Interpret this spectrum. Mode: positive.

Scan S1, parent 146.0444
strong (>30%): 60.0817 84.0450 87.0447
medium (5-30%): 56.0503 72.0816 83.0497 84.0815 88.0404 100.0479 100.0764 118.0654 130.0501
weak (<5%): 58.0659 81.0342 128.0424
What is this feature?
Small ions: 130.0501 C5H8NO3+, 87.0447 C4H7O2+, 84.0450 C4H6NO+, 83.0497 C5H7O+, 56.0503 C3H6N+. No confident formula. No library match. Retention time: 0.9 min.

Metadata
Organism: Mus musculus
MS platform: Q Exactive
Preparation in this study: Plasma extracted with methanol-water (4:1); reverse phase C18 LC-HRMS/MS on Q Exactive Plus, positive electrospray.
This injection: strain: C57Bl/6j; material: blood plasma; treatment: control diet; method: C18 positive, Q Exactive Plus; health: healthy; extract: methanol-water (4:1)
Data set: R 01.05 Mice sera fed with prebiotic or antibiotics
Tags: C57Bl/6, Mice, plasma
